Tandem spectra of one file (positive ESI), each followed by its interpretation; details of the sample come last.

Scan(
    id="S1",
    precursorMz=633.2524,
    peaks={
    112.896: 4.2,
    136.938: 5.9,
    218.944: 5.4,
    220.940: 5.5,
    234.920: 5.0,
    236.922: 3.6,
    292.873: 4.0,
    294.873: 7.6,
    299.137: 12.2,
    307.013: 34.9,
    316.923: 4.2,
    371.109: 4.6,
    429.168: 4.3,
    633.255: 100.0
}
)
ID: Ion C33H37N4O9+, likely [M+H]+ of C33H36N4O9; structure open. Likely class: Tetrapyrroles and derivatives. This scan alone may not settle the call. RT = 25 s.
Fragment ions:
- 633.255 = precursor
- 429.168 = C22H25N2O7+
- 371.109 = C15H19N2O9+

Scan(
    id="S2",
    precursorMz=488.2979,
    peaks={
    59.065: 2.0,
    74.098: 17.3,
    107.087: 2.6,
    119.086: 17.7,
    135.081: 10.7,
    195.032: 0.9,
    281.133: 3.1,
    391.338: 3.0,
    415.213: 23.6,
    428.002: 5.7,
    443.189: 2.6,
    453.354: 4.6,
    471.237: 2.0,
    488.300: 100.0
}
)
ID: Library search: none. Formula: undetermined. By mass alone: 135.081 C9H11O+, 119.086 C9H11+, 107.087 C8H11+. RT = 42 s

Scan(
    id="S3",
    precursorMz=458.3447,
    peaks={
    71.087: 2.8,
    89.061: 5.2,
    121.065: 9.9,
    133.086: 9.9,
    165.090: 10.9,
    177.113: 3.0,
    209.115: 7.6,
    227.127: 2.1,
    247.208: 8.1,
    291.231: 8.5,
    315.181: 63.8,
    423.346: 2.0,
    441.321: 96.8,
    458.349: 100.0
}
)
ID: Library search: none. Candidate ion formulas, none certain: C25H48NO6+ (49% of fragment height). Precursor loses NH3 to 441.321. RT = 89 s

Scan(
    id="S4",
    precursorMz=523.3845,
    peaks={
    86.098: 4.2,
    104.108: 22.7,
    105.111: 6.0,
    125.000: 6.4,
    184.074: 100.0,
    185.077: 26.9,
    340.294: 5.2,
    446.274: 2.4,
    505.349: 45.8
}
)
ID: A weak lead: LPC O-18:2, C26H52NO6P, [M+NH4]+. RT = 115 s.
Fragment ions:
- 184.074 = C5H15NO4P+
- 125.000 = C2H6O4P+
- 104.108 = C5H14NO+

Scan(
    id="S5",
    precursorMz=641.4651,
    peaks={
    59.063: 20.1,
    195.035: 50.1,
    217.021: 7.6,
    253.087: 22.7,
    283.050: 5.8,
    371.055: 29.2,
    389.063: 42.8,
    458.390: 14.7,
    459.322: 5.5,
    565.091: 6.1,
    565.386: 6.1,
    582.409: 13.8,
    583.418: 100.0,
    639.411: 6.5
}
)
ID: Tentative composition C33H67N2NaO6P+. Another ion of the same compound would help confirm this. RT = 216 s

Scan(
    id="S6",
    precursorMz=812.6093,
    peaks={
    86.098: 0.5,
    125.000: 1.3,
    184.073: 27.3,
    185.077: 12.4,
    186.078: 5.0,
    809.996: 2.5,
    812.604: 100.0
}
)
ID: Likely the lipid PC 38:4 (C46H84NO8P, [M+H]+). What was isolated is the M+2 isotope of that ion. RT = 421 s

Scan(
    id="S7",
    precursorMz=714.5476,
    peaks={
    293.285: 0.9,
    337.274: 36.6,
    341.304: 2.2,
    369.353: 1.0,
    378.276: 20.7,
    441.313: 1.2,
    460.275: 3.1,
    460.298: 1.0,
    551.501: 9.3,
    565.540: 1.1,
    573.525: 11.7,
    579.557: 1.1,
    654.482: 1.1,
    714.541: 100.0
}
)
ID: Tentative composition C40H77NO7P+. RT = 430 s.
Fragment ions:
- 714.541 = precursor
- 573.525 = C38H69O3+ (C2H8NO4P lost)
- 551.501 = C35H67O4+ (C5H10NO3P lost)
- 378.276 = C19H41NO4P+
- 341.304 = C21H41O3+
- 337.274 = C21H37O3+

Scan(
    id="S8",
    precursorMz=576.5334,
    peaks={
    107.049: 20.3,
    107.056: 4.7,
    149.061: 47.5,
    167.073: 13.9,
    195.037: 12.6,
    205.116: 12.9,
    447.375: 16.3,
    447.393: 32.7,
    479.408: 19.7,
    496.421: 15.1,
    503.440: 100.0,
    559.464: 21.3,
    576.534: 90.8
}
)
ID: Composition C37H70NO3+; not identified further. This scan alone may not settle the call. RT = 530 s

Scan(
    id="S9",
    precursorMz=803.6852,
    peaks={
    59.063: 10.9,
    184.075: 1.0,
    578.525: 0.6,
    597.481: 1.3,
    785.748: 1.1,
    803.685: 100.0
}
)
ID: Composition C49H91N2O6+; not identified further. Another ion of the same compound would help confirm this. RT = 567 s

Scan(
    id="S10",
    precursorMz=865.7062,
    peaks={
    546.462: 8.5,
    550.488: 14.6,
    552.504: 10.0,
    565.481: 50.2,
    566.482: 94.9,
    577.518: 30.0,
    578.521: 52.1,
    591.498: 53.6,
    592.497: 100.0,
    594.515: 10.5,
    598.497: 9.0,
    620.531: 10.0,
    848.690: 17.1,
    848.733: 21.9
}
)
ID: Tentative composition C55H94NO6+. What was isolated is the M+1 isotope of that ion. RT = 571 s

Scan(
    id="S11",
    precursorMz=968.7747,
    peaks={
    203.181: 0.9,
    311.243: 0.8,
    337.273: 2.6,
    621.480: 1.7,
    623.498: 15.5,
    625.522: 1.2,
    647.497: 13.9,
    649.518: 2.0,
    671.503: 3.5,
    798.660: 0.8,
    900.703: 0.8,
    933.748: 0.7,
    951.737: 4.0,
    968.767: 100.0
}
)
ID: Composition C63H102NO6+; not identified further. RT = 594 s

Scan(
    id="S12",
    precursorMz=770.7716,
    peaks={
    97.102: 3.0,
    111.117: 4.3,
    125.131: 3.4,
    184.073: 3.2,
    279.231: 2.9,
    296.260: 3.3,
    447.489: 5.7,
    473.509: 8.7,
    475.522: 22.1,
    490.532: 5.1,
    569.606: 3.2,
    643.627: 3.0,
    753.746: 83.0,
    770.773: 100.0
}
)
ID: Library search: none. Formula: undetermined. Precursor loses NH3 to 753.746. By mass alone: 111.117 C8H15+. RT = 693 s

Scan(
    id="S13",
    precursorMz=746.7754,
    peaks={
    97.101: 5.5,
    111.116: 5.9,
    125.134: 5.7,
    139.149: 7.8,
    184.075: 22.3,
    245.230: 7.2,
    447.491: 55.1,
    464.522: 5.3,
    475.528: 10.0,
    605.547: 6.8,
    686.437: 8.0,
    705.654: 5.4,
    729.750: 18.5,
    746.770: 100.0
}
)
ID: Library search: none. Formula: undetermined. Precursor loses NH3 to 729.750. By mass alone: 139.149 C10H19+, 111.116 C8H15+, 97.101 C7H13+. RT = 707 s

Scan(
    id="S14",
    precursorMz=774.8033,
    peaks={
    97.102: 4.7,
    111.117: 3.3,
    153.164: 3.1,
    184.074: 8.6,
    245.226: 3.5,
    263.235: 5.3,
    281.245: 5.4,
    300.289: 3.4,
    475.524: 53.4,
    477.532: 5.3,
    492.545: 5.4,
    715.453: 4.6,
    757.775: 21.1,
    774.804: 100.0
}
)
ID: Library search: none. Formula: undetermined. By mass alone: 153.164 C11H21+, 111.117 C8H15+, 97.102 C7H13+. RT = 727 s

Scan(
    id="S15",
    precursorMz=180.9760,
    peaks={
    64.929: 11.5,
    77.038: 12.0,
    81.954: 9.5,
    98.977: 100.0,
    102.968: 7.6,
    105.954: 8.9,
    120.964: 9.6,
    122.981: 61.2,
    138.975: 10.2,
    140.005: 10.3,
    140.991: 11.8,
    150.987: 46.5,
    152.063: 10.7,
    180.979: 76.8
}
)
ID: Likely inorganic or metal-containing ion. RT = 871 s

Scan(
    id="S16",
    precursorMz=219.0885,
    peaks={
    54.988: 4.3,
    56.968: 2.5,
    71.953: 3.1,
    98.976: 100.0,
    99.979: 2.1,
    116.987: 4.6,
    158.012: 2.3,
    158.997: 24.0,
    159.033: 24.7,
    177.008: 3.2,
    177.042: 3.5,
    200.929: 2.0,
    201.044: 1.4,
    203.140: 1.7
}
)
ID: Likely metal adduct ion. RT = 1017 s

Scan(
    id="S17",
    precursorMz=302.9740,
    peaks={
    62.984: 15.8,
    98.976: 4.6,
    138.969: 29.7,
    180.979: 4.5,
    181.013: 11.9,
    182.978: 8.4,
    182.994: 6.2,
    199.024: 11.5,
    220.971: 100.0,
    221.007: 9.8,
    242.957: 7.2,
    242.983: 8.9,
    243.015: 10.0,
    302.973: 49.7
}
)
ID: Likely inorganic or metal-containing ion. RT = 1067 s

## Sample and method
Sample origin: Homo sapiens
Material: fasted plasma
Method: positive mode QTOF
Clinical group: bipolar disorder (type I)
Project: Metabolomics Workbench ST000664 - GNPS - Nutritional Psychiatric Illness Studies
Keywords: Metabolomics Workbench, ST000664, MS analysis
